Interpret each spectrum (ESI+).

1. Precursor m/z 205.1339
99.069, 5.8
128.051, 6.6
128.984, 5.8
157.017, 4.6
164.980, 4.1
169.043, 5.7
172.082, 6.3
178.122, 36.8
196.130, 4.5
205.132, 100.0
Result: Ion C12H17N2O+, likely [M+H]+ of C12H16N2O; structure open. Class: Indoles and derivatives. This scan alone may not settle the call. Confidence 0.71. It comes off at 3.6 min.
Candidates for C12H16N2O [M+H]+, with the chance of each: Dimethyltryptamine-N-oxide, C[N+](C)([O-])CCc1c[nH]c2ccccc12 (0.23); something else (0.77)
Peak formulas, by exact mass: m/z 128.051 C9H6N+; m/z 178.122 C11H16NO+; m/z 205.132 precursor

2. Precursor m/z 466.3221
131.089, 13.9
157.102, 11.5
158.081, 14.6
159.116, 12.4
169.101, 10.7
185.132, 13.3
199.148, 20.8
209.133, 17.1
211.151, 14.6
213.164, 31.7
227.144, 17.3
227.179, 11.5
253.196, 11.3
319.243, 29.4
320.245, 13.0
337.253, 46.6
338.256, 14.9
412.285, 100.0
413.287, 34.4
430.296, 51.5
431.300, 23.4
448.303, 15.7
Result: Likely glycocholic acid, CC(CCC(=O)NCC(=O)O)C1CCC2C3C(O)CC4CC(O)CCC4(C)C3CC(O)C12C (C26H43NO6, [M+H]+). Class: Steroids and steroid derivatives. Confidence 0.88. It comes off at 3.8 min.
Candidates for C26H43NO6 [M+H]+, with the chance of each: glycocholic acid, CC(CCC(=O)NCC(=O)O)C1CCC2C3C(O)CC4CC(O)CCC4(C)C3CC(O)C12C (0.88); something else (0.12)
Peak formulas, by exact mass: m/z 157.102 C12H13+; m/z 158.081 C7H12NO3+ (*C(C)CCC(=O)NCC(=O)O); m/z 159.116 C12H15+; m/z 169.101 C13H13+; m/z 185.132 C14H17+; m/z 199.148 C15H19+; m/z 209.133 C16H17+; m/z 213.164 C16H21+; m/z 227.144 C16H19O+; m/z 227.179 C17H23+; m/z 253.196 C19H25+; m/z 319.243 C24H31+; m/z 337.253 C24H33O+; m/z 412.285 C26H38NO3+; m/z 430.296 C26H40NO4+; m/z 448.303 C26H42NO5+

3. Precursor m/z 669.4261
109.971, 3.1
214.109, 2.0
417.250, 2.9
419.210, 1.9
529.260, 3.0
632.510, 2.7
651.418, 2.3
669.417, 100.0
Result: Ion formula probably C34H62NaO11+. Another ion of the same compound would help confirm this. It comes off at 6.8 min.

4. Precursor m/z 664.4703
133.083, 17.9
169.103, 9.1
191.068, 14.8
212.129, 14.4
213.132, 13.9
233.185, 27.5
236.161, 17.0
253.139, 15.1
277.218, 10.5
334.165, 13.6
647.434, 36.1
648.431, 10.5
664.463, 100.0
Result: Ion formula probably C34H66NO11+. This scan alone may not settle the call. Confidence 0.87. It comes off at 6.8 min.
Peak formulas, by exact mass: m/z 169.103 C13H13+; m/z 212.129 C11H18NO3+; m/z 277.218 C18H29O2+; m/z 334.165 C18H24NO5+; m/z 647.434 C34H63O11+; m/z 648.431 C33H62NO11+; m/z 664.463 precursor

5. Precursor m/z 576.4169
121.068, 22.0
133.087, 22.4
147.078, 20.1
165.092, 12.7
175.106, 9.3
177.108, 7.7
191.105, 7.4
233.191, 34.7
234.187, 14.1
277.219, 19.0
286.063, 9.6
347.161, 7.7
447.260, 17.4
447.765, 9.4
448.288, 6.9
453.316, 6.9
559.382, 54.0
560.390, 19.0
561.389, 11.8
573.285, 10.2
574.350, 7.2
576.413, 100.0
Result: Ion formula probably C30H58NO9+. This scan alone may not settle the call. Confidence 0.70. It comes off at 6.8 min.
Peak formulas, by exact mass: m/z 133.087 C6H13O3+; m/z 165.092 C10H13O2+; m/z 191.105 C12H15O2+; m/z 233.191 C16H25O+; m/z 234.187 C15H24NO+; m/z 277.219 C18H29O2+; m/z 447.260 C22H39O9+; m/z 448.288 C22H42NO8+; m/z 559.382 C30H55O9+; m/z 576.413 precursor

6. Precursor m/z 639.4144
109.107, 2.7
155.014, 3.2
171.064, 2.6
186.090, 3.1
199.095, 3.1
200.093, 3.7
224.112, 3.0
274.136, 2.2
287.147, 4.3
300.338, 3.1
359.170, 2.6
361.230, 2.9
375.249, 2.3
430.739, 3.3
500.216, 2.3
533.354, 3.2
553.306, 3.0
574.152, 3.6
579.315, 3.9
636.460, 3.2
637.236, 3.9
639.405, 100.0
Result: Ion formula probably C33H60NaO10+. Another ion of the same compound would help confirm this. It comes off at 7.6 min.

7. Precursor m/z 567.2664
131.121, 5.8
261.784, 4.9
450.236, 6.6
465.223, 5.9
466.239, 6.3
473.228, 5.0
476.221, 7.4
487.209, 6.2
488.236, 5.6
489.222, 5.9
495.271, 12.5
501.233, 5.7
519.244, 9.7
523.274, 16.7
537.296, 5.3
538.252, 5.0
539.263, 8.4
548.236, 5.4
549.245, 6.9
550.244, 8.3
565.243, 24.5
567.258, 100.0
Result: Ion formula probably C33H35N4O5+. This scan alone may not settle the call. Confidence 0.66. It comes off at 9.3 min.
Peak formulas, by exact mass: m/z 465.223 C30H29N2O3+; m/z 487.209 C31H27N4O2+; m/z 488.236 C32H30N3O2+; m/z 489.222 C32H29N2O3+; m/z 495.271 C31H35N4O2+; m/z 519.244 C32H31N4O3+; m/z 523.274 C32H35N4O3+; m/z 539.263 C32H35N4O4+; m/z 549.245 C33H33N4O4+; m/z 567.258 precursor

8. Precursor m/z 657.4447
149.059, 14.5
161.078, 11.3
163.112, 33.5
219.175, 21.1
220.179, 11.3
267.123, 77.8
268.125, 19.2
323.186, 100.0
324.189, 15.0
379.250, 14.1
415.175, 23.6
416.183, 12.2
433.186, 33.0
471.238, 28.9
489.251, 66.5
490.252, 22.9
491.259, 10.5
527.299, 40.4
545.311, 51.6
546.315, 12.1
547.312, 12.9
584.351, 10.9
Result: [M+H]+ of C39H60O8; best candidate, uncertain: CC(C)(C)c1cc(CCC(=O)OCC(CO)(CO)COC(=O)CCc2cc(C(C)(C)C)c(O)c(C(C)(C)C)c2)cc(C(C)(C)C)c1O. Class: Benzene and substituted derivatives. Confidence 0.57. It comes off at 9.7 min.
Candidates for C39H60O8 [M+H]+, with the chance of each: CC(C)(C)c1cc(CCC(=O)OCC(CO)(CO)COC(=O)CCc2cc(C(C)(C)C)c(O)c(C(C)(C)C)c2)cc(C(C)(C)C)c1O (0.57); CC(C)(C)c1cc(CCC(=O)OCC(C)(COC(=O)CCc2cc(C(C)(C)C)c(O)c(C(C)(C)C)c2)C(O)O)cc(C(C)(C)C)c1O (0.04); something else (0.39)
Peak formulas, by exact mass: m/z 149.059 C9H9O2+; m/z 163.112 C11H15O+; m/z 219.175 C15H23O+; m/z 267.123 C14H19O5+; m/z 323.186 C18H27O5+; m/z 379.250 C22H35O5+; m/z 415.175 C23H27O7+; m/z 433.186 C23H29O8+; m/z 471.238 C27H35O7+; m/z 489.251 C27H37O8+; m/z 527.299 C31H43O7+; m/z 545.311 C31H45O8+

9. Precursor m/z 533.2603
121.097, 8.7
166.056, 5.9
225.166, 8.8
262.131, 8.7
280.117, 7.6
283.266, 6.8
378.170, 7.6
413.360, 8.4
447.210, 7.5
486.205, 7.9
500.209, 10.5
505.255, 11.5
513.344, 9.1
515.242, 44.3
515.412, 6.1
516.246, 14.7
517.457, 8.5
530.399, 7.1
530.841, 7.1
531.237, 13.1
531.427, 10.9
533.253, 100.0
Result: Ion formula probably C33H33N4O3+. This scan alone may not settle the call. Confidence 0.61. It comes off at 10.1 min.
Peak formulas, by exact mass: m/z 121.097 C4H13N2O2+; m/z 225.166 C17H21+; m/z 447.210 C30H27N2O2+; m/z 505.255 C32H33N4O2+; m/z 515.242 C33H31N4O2+; m/z 533.253 precursor

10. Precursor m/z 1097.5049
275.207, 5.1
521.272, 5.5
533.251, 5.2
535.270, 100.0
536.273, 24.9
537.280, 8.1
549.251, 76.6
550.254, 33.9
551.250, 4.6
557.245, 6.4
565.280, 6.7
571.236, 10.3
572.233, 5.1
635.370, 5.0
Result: Ion formula probably C66H65N8O8+. Another ion of the same compound would help confirm this. Some main peaks are unassigned, so the spectrum may be mixed. It comes off at 10.3 min.

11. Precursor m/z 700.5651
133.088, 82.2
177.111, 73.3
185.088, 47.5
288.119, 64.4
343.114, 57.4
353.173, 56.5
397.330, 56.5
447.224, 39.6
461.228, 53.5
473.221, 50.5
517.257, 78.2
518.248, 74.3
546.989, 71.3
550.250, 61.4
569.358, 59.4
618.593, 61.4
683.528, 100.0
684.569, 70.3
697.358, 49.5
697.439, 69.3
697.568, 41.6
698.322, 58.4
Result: Ion formula probably C36H78NO11+. This scan alone may not settle the call. It comes off at 10.4 min.

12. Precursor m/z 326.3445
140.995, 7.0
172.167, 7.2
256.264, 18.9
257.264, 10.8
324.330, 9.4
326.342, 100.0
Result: [M+H]+ of C21H43NO; probably amylamine-C16:0, CCCCCCCCCCCCCCCC(=O)NCCCCC or a near isomer. It comes off at 11.0 min.

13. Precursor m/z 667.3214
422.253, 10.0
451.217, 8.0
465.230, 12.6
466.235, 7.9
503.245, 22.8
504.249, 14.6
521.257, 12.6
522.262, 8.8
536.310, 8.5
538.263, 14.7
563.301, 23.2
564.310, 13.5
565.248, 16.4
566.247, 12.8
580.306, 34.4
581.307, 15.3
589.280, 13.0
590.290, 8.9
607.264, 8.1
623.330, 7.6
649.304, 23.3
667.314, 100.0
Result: Ion formula probably C38H43N4O7+. Confidence 0.55. It comes off at 11.2 min.
Peak formulas, by exact mass: m/z 521.257 C32H33N4O3+; m/z 536.310 C36H42NO3+; m/z 538.263 C34H36NO5+; m/z 565.248 C33H33N4O5+; m/z 589.280 C36H37N4O4+; m/z 623.330 C37H43N4O5+; m/z 649.304 C38H41N4O6+; m/z 667.314 precursor

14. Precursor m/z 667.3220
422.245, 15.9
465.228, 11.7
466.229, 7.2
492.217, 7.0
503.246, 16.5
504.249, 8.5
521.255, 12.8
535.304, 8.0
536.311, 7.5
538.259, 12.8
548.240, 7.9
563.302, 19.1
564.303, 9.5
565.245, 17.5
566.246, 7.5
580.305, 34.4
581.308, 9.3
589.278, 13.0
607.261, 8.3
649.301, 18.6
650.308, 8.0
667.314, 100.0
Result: Ion formula probably C38H43N4O7+. Confidence 0.55. It comes off at 11.3 min.
Peak formulas, by exact mass: m/z 521.255 C32H33N4O3+; m/z 536.311 C36H42NO3+; m/z 565.245 C33H33N4O5+; m/z 566.246 C37H32N3O3+; m/z 589.278 C36H37N4O4+; m/z 607.261 C35H35N4O6+; m/z 649.301 C38H41N4O6+; m/z 667.314 precursor

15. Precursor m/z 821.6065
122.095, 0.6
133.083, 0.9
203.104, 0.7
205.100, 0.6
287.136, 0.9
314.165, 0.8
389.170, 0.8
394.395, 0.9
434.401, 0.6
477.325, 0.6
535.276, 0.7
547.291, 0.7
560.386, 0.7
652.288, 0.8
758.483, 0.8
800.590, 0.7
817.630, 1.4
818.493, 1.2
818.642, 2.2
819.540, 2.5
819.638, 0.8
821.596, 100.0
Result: Ion formula probably C46H87NaO8P+. Another ion of the same compound would help confirm this. It comes off at 11.3 min.

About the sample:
Species: Cyanobacteria
MS platform: maXis
Preparation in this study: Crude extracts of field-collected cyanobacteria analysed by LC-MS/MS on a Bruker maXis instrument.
Method: maXis LC-MS/MS
Material: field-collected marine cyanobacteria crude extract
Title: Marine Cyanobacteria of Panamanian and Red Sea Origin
